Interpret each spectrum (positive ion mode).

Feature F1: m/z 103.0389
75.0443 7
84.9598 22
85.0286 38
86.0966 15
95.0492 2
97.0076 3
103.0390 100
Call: Neutral losses: H2O to 85.0286, CO to 75.0443. Fragments with one fitting formula: 85.0286 C4H5O2+, 75.0443 C3H7O2+. RT 103 s.

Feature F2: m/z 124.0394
80.0497 10 C5H6N+ (CO2 lost)
81.0530 7
82.0653 1
83.0490 1
96.0444 12 C5H6NO+ (CO lost)
96.0807 3
97.0285 1 C5H5O2+ (HCN lost)
97.0477 3
98.9752 1
101.0083 1
112.0392 4
116.9856 2
119.0189 4
124.0394 100 C6H6NO2+ (precursor)
Call: Ion C6H6NO2+, likely [M+H]+ of C6H5NO2; structure open. Class: Pyridines and derivatives. Estimated probability 0.80. RT 104 s.
Candidates for C6H5NO2 [M+H]+, with the chance of each: nicotinic acid, O=C(O)c1cccnc1, p=0.11; 1H-azepine-2,3-dione, O=c1cccc[nH]c1=O, p=0.03; something else, p=0.86

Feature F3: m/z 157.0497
83.0493 54 C5H7O+ (C2H2O3 lost)
85.0287 5 C4H5O2+ (C3H4O2 lost)
93.0335 13 C6H5O+ (CH2O2 + H2O lost)
95.0492 100 C6H7O+ (CH2O3 lost)
111.0441 47 C6H7O2+ (CH2O2 lost)
115.9640 6
121.0285 7 C7H5O2+ (2 H2O lost)
126.9554 8
133.0077 5
133.9744 6
139.0390 10 C7H7O3+ (H2O lost)
144.9659 10
151.9608 5
157.0493 9 C7H9O4+ (precursor)
Call: Ion C7H9O4+, likely [M+H]+ of C7H8O4; structure open. Estimated probability 0.83. RT 108 s.
Candidates, with the chance of each: shikimic acid, O=C(O)C1=CC(O)C(O)C(O)C1 as [M+H-H2O]+, p=0.18; 1,4-dihydroxy-6-oxabicyclo[3.2.1]oct-2-en-7-one, O=C1OC2CC1(O)C=CC2O as [M+H]+, p=0.08; 3-hydroxy-4,8-dioxatricyclo[4.2.1.03,7]nonan-5-one, O=C1OC2(O)CC3CC1C2O3 as [M+H]+, p=0.06; 5-hydroxy-3,7-dioxatricyclo[4.2.1.02,4]nonan-8-one, O=C1OC2CC1C1OC1C2O as [M+H]+, p=0.06; Doederleinic acid, O=C(O)C1=CC(O)C2OC2C1 as [M+H]+, p=0.05; something else, p=0.57

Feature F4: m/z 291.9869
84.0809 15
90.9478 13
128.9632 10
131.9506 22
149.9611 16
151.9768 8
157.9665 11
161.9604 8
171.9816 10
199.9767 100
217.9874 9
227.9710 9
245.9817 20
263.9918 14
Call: Reads as inorganic or metal-containing ion. Estimated probability 0.80. RT 108 s.

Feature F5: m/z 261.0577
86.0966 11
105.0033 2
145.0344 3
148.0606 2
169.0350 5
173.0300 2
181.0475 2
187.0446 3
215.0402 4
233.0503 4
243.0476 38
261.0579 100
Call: Neutral losses: H2O to 243.0476. RT 109 s.

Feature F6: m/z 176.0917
84.0446 100 C4H6NO+ (C3H8O3 lost)
85.0285 6 C4H5O2+ (C3H9NO2 lost)
130.0500 28 C5H8NO3+ (C2H6O lost)
130.0863 34 C6H12NO2+ (CH2O2 lost)
131.0340 5 C5H7O4+ (C2H7N lost)
176.0918 6 C7H14NO4+ (precursor)
Call: [M+H]+ of C7H13NO4, probably Poly(gamma-ethyl L-glutamate), CCOC(=O)CCC(N)C(=O)O. Class: Carboxylic acids and derivatives. Estimated probability 0.77. RT 111 s.
Candidates for C7H13NO4 [M+H]+, with the chance of each: Poly(gamma-ethyl L-glutamate), CCOC(=O)CCC(N)C(=O)O, p=0.77; something else, p=0.23

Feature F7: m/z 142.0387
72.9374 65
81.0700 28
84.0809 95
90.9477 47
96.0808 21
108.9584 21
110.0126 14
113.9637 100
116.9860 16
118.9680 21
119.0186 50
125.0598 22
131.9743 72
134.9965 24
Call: Neutral losses: CH4O to 110.0126. RT 111 s.

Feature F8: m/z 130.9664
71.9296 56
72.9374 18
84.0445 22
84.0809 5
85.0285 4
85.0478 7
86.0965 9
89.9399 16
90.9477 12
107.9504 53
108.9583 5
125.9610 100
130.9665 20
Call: Reads as inorganic or metal-containing ion. Estimated probability 0.80. RT 113 s.

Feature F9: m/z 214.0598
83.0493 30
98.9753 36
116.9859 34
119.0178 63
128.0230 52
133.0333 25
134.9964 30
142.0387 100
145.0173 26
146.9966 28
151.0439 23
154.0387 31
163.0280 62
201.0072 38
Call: Neutral losses: C2H4O2 to 154.0387. Fragments with one fitting formula: 83.0493 C5H7O+. RT 113 s.

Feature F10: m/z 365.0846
185.0421 42 C6H10NaO5+
203.0526 100 C6H12NaO6+
Call: [M+Na]+ of C15H18O9; a weak lead is Caffeic acid hexoside, O=C(C=Cc1ccc(O)c(O)c1)OC1OC(CO)C(O)C(O)C1O or something close to it. Estimated probability 0.52. RT 115 s.
Candidates for C15H18O9 [M+Na]+, with the chance of each: Caffeic acid hexoside, O=C(C=Cc1ccc(O)c(O)c1)OC1OC(CO)C(O)C(O)C1O, p=0.22; something else, p=0.78

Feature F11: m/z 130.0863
71.9296 7
84.0445 100 C4H6NO+ (C2H6O lost)
84.0809 6 C5H10N+ (CH2O2 lost)
97.0076 14
107.9504 7
125.9610 13
130.0862 10 C6H12NO2+ (precursor)
Call: Ion C6H12NO2+, likely [M+H]+ of C6H11NO2; structure open. A better scan would help confirm this. Estimated probability 0.81. RT 118 s.

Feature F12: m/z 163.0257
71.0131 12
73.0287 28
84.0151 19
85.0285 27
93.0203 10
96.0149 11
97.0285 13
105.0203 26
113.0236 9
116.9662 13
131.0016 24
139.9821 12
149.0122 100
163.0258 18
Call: Fragments with one fitting formula: 113.0236 C5H5O3+, 97.0285 C5H5O2+, 85.0285 C4H5O2+, 73.0287 C3H5O2+, 71.0131 C3H3O2+. RT 122 s.

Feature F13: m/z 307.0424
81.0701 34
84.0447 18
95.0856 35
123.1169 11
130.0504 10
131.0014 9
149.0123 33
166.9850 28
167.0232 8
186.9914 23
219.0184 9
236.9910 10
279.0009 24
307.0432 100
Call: The ion is C9H16KO9+. This ion alone may not settle the call. RT 123 s.

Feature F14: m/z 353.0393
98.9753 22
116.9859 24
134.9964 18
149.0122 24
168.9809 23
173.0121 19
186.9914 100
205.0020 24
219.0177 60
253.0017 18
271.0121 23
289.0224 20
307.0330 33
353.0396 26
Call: Reads as metal adduct ion. Estimated probability 0.88. RT 124 s.

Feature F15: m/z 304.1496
70.0654 7 C4H8N+
86.0601 7 C4H8NO+
114.0550 37 C5H8NO2+ from *CN1CCC1C(=O)O
124.0757 6 C7H10NO+
141.1021 10 C7H13N2O+
142.0863 7 C7H12NO2+
157.0972 5 C7H13N2O2+
168.1132 5 C8H14N3O+
185.0921 100 C8H13N2O3+
186.0761 4 C8H12NO4+ from *C(CCN1CCC1C(=O)O)C(=O)O
196.1080 5 C9H14N3O2+
240.1338 4 C11H18N3O3+ (CH2O2 + H2O lost)
286.1393 46 C12H20N3O5+ (H2O lost)
304.1484 7 C12H22N3O6+ (precursor)
Call: [M+H]+ of C12H21N3O6, probably Nicotianamine, NC(CCNC(CCN1CCC1C(=O)O)C(=O)O)C(=O)O. Class: Carboxylic acids and derivatives. Estimated probability 0.75. RT 124 s.
Candidates for C12H21N3O6 [M+H]+, with the chance of each: Nicotianamine, NC(CCNC(CCN1CCC1C(=O)O)C(=O)O)C(=O)O, p=0.75; something else, p=0.25

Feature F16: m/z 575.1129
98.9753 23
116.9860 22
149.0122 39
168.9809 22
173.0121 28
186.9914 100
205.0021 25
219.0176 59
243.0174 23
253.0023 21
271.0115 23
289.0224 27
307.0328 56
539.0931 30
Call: Neutral losses: 2 H2O to 539.0931. RT 125 s.

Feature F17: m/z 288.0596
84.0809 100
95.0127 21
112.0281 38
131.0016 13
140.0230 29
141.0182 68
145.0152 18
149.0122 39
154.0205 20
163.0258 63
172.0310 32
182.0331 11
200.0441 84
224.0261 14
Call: Neutral losses: C6H8O6 to 112.0281. Fragments with one fitting formula: 95.0127 C5H3O2+, 84.0809 C5H10N+. RT 126 s.

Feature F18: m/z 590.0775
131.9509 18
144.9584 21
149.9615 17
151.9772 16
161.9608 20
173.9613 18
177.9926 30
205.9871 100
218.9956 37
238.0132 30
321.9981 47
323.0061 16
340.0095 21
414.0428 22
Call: Ranked ion formulas (unconfirmed): C17H26N3O16P2+ (score 0.48, explains 95%). RT 126 s.

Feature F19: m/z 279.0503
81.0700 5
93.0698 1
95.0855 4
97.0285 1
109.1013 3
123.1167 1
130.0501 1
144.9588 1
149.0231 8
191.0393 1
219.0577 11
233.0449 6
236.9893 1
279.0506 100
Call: Neutral losses: CH2O2 to 233.0449. Fragments with one fitting formula: 130.0501 C5H8NO3+, 97.0285 C5H5O2+, 93.0698 C7H9+. RT 127 s.

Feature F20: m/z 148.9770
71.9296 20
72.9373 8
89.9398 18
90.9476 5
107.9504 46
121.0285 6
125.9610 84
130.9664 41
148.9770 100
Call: Probably not a sample metabolite as such: iron adduct ion, FeC2H7NO3+. Estimated probability 0.97. RT 127 s.

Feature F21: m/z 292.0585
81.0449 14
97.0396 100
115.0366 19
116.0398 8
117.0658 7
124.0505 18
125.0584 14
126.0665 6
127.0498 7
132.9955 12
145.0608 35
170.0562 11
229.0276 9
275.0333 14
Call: Neutral losses: NH3 to 275.0333. Fragments with one fitting formula: 145.0608 C5H9N2O3+, 127.0498 C5H7N2O2+, 124.0505 C5H6N3O+, 117.0658 C4H9N2O2+, 97.0396 C4H5N2O+, 81.0449 C4H5N2+. Ranked ion formulas (unconfirmed): C9H14N3O6S+ (score 0.42, explains 94%). RT 128 s.

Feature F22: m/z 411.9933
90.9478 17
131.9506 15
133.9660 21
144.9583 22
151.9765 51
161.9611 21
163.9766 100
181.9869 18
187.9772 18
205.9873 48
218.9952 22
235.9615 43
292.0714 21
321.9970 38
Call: Reads as inorganic or metal-containing ion. Estimated probability 0.80. RT 128 s.

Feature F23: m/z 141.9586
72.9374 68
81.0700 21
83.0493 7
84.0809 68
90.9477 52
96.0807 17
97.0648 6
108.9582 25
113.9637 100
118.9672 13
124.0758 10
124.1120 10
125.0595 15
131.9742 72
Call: Reads as inorganic or metal-containing ion. Estimated probability 0.80. RT 128 s.

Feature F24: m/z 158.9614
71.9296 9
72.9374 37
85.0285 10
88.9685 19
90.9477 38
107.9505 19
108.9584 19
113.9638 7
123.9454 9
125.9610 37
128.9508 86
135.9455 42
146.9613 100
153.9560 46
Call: Reads as inorganic or metal-containing ion. Estimated probability 0.80. RT 130 s.

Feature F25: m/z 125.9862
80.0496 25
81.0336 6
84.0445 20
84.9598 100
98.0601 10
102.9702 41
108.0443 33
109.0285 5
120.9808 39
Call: Probably not a sample metabolite as such: calcium adduct ion, CaC3H4NO2+. Estimated probability 0.65. RT 132 s.

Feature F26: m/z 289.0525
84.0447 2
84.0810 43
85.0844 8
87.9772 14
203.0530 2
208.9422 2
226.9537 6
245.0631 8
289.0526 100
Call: Neutral losses: CO2 to 245.0631. Fragments with one fitting formula: 84.0810 C5H10N+. RT 132 s.

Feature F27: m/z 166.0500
95.0492 11 C6H7O+ (C2HNO2 lost)
96.0526 2
108.0444 7 C6H6NO+ (C2H2O2 lost)
110.0601 13 C6H8NO+ (C2O2 lost)
120.0808 10
122.0602 5 C7H8NO+ (CO2 lost)
123.0440 6 C7H7O2+ (HNCO lost)
124.0473 4
138.0550 7 C7H8NO2+ (CO lost)
138.0914 2
142.9673 4
151.0266 6 C7H5NO3+•
153.0408 3
166.0501 100 C8H8NO3+ (precursor)
Call: Ion C8H8NO3+, likely [M+H]+ of C8H7NO3; structure open. Estimated probability 0.86. RT 132 s.
Candidates for C8H7NO3 [M+H]+, with the chance of each: Coixol, COc1ccc2nc(O)oc2c1, p=0.45; 5-methoxy-3H-1,3-benzoxazol-2-one, COc1ccc2oc(=O)[nH]c2c1, p=0.11; something else, p=0.44

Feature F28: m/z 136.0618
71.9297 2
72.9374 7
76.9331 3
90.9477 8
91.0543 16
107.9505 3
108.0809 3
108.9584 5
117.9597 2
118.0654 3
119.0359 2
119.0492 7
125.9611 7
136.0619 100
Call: Ion formula probably C5H6N5+. RT 135 s.

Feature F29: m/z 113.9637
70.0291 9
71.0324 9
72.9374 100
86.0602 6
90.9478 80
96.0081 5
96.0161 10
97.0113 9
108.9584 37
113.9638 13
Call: Probably not a sample metabolite as such: iron adduct ion, FeC2H4NO+. Estimated probability 0.97. RT 137 s.

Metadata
Species: Solanum lycopersicum
Acquired on: Q Exactive
Method: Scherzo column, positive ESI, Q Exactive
Time: 3 days post planting
Material: Seedling
Extract: methanol-water (1:1)
Dataset: Tomato Endophyte Positive Mode
